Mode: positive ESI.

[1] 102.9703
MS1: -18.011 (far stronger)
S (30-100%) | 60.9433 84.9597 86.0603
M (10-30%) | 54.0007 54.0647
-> Neutral losses: H2O to 84.9597. No formula scored well. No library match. tR 10.3 min. Energy setting: 30.

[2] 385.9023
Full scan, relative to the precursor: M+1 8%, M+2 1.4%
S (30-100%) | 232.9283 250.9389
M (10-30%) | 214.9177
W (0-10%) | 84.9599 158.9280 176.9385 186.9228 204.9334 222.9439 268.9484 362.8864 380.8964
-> Likely inorganic or metal-containing ion. tR 10.3 min. Energy setting: 30.

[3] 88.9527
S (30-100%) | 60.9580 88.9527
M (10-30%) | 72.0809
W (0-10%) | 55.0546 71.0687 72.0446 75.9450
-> Likely inorganic or metal-containing ion. tR 10.3 min. Energy setting: 30.

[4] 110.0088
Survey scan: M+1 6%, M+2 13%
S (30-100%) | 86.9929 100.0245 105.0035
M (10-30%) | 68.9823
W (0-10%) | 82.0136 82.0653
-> Reads as magnesium adduct ion (MgC3H4NO2+). tR 10.3 min. Energy setting: 30.

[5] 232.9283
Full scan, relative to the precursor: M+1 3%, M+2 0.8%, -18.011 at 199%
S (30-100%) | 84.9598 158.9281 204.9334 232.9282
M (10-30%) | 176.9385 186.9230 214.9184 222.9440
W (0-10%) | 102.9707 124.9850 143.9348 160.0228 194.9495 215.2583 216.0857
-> Likely inorganic or metal-containing ion. tR 10.3 min. Energy setting: 30.

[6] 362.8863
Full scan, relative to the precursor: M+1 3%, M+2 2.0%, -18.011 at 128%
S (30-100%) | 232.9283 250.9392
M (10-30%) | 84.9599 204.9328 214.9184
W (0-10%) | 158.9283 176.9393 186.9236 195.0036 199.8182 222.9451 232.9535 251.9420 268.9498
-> Likely inorganic or metal-containing ion. tR 10.3 min. Energy setting: 30.

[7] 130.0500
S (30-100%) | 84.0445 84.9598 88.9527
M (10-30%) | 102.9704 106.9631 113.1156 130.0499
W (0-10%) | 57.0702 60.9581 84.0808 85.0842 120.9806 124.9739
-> Ion formula C5H8NO3+; adduct and structure open. Much of the strong signal is not assigned to this ion. The spectrum may be mixed. tR 10.3 min. Energy setting: 30.

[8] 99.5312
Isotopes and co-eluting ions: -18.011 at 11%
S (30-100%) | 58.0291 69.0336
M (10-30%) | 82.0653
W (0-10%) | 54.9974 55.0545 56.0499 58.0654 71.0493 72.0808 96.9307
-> No formula scored well. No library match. tR 10.3 min. Energy setting: 30.

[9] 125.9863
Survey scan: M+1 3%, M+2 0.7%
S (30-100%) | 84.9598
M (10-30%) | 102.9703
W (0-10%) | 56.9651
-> Reads as calcium adduct ion (CaC3H4NO2+). tR 10.3 min. Energy setting: 30.

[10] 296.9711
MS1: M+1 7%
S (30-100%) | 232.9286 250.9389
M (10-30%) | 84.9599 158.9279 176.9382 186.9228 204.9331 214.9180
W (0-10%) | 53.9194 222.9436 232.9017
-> Likely inorganic or metal-containing ion. tR 10.3 min. Energy setting: 30.

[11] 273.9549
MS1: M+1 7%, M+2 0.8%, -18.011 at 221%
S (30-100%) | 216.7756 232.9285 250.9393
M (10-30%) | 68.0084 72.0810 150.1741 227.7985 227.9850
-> Likely inorganic or metal-containing ion. tR 10.3 min. Energy setting: 30.

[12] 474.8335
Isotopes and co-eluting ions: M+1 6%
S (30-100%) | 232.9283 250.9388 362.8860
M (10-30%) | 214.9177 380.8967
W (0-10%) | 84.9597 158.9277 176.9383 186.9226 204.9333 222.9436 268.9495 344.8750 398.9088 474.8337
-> Likely inorganic or metal-containing ion. tR 10.3 min. Energy setting: 30.

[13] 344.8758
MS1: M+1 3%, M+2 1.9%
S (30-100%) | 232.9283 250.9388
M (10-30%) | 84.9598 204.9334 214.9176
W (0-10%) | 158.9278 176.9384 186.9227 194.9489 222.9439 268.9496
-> Likely inorganic or metal-containing ion. tR 10.3 min. Energy setting: 30.

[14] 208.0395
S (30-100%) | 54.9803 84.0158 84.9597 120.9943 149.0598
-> Likely inorganic or metal-containing ion. A better scan would help confirm this. tR 10.3 min. Energy setting: 30.

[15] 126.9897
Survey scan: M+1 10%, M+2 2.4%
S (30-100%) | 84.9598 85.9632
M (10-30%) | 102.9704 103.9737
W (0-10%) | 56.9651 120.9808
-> Likely inorganic or metal-containing ion. tR 10.3 min. Energy setting: 30.

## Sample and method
Organism: Arabidopsis thaliana
Instrument: Thermo Q Exactive HF hybrid Orbitrap
Method: HILIC amide, positive mode
Material: plant tissue
Dataset: Arabidopsis Nit1 knockout metabolomics
